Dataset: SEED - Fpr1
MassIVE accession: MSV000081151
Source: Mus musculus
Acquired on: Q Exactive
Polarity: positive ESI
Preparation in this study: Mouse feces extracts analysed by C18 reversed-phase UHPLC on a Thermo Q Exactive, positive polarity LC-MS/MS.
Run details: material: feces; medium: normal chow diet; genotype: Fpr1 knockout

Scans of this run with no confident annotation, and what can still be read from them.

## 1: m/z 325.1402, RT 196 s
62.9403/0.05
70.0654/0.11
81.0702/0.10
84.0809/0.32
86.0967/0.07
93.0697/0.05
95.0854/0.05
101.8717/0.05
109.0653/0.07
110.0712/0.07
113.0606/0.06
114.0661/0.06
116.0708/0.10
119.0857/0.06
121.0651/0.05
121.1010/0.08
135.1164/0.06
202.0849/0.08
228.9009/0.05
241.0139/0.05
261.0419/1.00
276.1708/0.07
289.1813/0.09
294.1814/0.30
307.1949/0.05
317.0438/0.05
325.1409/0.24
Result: By mass alone: 121.1010 C9H13+, 116.0708 C5H10NO2+, 110.0712 C5H8N3+, 109.0653 C7H9O+, 86.0967 C5H12N+, 84.0809 C5H10N+, 81.0702 C6H9+, 70.0654 C4H8N+. Commonly read as 84.0809 (lysine or pipecolate immonium), though other structures fit. No formula scored well. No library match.

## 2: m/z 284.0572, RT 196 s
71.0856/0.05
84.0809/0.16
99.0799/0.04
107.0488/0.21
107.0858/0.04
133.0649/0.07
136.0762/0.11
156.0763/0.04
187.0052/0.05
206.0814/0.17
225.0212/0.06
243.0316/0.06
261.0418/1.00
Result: By mass alone: 84.0809 C5H10N+, 71.0856 C5H11+. Commonly read as 84.0809 (lysine or pipecolate immonium), though other structures fit. No formula scored well. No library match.

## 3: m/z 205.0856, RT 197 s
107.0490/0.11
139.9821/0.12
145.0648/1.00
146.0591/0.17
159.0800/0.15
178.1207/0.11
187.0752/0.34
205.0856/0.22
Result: Neutral losses: H2O to 187.0752, CH2O2 to 159.0800, C2H4O2 to 145.0648. Best ion formula, uncertain: C12H13O3+. This spectrum alone may not be enough to confirm it. Estimated probability 0.84.

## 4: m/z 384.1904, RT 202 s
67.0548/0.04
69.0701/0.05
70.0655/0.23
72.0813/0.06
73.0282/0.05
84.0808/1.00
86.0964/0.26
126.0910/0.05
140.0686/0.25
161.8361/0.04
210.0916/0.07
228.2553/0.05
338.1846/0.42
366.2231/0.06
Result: Neutral losses: CH2O2 to 338.1846. By mass alone: 86.0964 C5H12N+, 84.0808 C5H10N+, 73.0282 C3H5O2+, 72.0813 C4H10N+, 70.0655 C4H8N+. Commonly read as 86.0964 (leucine or isoleucine immonium), 84.0808 (lysine or pipecolate immonium), 70.0655 (proline immonium), though other structures fit. No formula scored well. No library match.

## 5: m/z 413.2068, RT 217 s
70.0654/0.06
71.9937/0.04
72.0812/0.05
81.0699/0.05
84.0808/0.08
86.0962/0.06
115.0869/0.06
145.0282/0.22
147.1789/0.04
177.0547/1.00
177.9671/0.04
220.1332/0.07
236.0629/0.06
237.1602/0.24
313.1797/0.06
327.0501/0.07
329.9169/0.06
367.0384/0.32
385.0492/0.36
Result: C23H29N2O5+; most likely C23H28N2O5 as [M+H]+. No structure assigned. Likely class: Cinnamic acids and derivatives. Estimated probability 0.85.
Structure candidates for C23H28N2O5 [M+H]+, most likely first: COc1cc(C=CC(=O)NCCCCNC(=O)CCc2ccc(O)cc2)ccc1O (in silico), p=16%; COc1cc(C=CC(=O)N(CCCCN)C(=O)CCc2ccc(O)cc2)ccc1O (in silico), p=4%; something else, p=80%

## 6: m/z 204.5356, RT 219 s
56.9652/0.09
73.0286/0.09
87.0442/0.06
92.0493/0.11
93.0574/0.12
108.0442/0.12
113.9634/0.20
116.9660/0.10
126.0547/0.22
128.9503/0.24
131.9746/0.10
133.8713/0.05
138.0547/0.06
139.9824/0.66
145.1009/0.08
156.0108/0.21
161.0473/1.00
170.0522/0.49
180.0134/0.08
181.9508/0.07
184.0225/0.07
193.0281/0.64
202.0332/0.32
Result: No formula scored well. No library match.

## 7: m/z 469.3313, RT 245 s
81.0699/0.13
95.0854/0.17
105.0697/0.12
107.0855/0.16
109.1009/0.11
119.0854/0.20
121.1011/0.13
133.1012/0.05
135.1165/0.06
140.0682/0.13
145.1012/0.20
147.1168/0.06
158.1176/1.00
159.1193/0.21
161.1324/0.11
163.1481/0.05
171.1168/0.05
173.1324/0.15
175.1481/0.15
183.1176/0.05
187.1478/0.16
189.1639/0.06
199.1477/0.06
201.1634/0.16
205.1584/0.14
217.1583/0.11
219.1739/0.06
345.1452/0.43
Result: Composition C30H45O4+; not identified further. Estimated probability 0.99.
Structure candidates, most likely first: Quillaic acid, CC1(C)CCC2(C(=O)O)C(O)CC3(C)C(=CCC4C5(C)CCC(O)C(C)(C=O)C5CCC43C)C2C1 as [M+H-H2O]+, p=9%; Myrianthic acid, CC1CCC2(C(=O)O)CCC3(C)C(=CCC4C5(C)CC(O)C(O)C(C)(CO)C5CCC43C)C2C1(C)O as [M+H-2H2O]+, p=4%; Arjungenin, CC1(C)CCC2(C(=O)O)CCC3(C)C(=CCC4C5(C)CC(O)C(O)C(C)(CO)C5CCC43C)C2C1O as [M+H-2H2O]+, p=3%; something else, p=84%

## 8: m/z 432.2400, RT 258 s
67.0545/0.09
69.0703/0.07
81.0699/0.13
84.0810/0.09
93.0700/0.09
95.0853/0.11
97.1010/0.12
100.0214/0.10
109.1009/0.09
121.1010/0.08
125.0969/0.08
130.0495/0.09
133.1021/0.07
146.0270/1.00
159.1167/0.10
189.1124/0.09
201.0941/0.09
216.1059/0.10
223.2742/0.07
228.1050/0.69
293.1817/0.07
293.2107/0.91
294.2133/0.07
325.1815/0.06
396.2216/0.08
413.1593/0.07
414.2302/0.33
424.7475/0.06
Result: Neutral losses: H2O to 414.2302. C21H38NO6S+; most likely C21H37NO6S as [M+H]+. No structure assigned. Estimated probability 0.88.

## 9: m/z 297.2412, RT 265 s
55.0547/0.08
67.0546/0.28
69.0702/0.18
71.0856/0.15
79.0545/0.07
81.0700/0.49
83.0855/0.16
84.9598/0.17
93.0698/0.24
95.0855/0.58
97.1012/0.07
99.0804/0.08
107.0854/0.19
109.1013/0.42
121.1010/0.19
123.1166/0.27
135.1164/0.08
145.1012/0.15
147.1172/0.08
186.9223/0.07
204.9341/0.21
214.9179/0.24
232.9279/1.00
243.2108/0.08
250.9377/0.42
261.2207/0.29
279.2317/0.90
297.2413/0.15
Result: Neutral losses: H2O to 279.2317, 2 H2O to 261.2207. Composition C18H33O3+; not identified further. Estimated probability 0.97.

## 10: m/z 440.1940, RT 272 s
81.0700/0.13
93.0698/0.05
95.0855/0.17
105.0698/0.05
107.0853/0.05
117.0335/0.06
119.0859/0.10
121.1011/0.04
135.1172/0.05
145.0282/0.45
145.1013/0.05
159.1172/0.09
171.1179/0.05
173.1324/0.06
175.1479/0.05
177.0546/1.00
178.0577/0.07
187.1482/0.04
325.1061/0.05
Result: By mass alone: 173.1324 C13H17+, 159.1172 C12H15+, 119.0859 C9H11+, 107.0853 C8H11+, 105.0698 C8H9+, 95.0855 C7H11+, 93.0698 C7H9+, 81.0700 C6H9+. Ranked ion formulas (unconfirmed): C20H31N3O6P+ 0.31. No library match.

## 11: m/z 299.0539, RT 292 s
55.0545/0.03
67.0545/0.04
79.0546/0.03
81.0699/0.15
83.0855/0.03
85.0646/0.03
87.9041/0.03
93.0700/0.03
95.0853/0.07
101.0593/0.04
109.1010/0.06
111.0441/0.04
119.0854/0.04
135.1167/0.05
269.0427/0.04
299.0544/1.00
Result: Neutral losses: CH2O to 269.0427. By mass alone: 111.0441 C6H7O2+, 95.0853 C7H11+, 93.0700 C7H9+, 83.0855 C6H11+, 81.0699 C6H9+, 79.0546 C6H7+, 67.0545 C5H7+, 55.0545 C4H7+. Ranked ion formulas (unconfirmed): C8H15N2O8S+ 0.33. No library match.

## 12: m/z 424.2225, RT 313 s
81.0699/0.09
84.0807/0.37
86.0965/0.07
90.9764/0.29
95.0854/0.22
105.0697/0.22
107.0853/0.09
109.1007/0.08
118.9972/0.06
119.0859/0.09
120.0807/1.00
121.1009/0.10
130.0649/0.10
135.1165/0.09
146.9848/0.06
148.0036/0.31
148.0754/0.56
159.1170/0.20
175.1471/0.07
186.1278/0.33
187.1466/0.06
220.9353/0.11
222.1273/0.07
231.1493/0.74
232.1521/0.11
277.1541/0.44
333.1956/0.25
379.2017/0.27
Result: Neutral losses: CH3NO to 379.2017. C24H30N3O4+; most likely C24H29N3O4 as [M+H]+. No structure assigned. Likely class: Carboxylic acids and derivatives. Estimated probability 0.74.

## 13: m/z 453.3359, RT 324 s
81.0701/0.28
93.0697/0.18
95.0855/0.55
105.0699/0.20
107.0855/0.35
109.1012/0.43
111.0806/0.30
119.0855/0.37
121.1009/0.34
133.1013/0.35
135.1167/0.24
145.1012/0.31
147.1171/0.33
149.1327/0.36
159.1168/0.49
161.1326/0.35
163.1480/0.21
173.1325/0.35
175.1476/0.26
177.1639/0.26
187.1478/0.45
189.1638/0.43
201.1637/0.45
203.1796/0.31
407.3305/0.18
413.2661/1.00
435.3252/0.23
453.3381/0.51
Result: Neutral losses: H2O to 435.3252, CH2O2 to 407.3305. Composition C30H45O3+; not identified further. Estimated probability 1.00.

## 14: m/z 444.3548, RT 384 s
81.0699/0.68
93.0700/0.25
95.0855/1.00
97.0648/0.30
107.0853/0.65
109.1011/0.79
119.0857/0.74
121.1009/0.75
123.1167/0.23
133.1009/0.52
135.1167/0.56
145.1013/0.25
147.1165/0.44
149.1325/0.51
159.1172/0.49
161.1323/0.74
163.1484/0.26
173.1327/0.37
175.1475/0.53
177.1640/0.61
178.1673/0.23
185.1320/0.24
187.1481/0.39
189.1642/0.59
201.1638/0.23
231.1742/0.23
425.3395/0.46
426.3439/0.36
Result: Neutral losses: H2O to 426.3439. Composition C29H47O3+; not identified further. What was isolated is the M+1 isotope of that ion. Estimated probability 0.93.

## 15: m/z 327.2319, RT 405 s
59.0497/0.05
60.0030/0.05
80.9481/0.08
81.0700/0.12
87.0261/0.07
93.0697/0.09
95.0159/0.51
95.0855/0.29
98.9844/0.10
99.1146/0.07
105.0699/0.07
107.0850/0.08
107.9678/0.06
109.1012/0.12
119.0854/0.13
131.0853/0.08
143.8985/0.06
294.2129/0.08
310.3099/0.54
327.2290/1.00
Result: By mass alone: 131.0853 C10H11+, 119.0854 C9H11+, 109.1012 C8H13+, 107.0850 C8H11+, 105.0699 C8H9+, 95.0855 C7H11+, 93.0697 C7H9+, 81.0700 C6H9+. No formula scored well. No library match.

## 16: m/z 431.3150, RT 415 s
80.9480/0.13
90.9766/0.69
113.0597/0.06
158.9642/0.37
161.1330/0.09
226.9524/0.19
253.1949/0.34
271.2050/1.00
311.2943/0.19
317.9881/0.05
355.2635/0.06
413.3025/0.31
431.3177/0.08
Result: Composition C27H43O4+; not identified further. A better scan would help confirm this.

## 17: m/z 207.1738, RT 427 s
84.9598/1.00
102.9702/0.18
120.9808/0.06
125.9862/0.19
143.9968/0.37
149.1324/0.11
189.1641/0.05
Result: Best ion formula, uncertain: C14H23O+. A better scan would help confirm this. Some main peaks are unassigned, so the spectrum may be mixed.
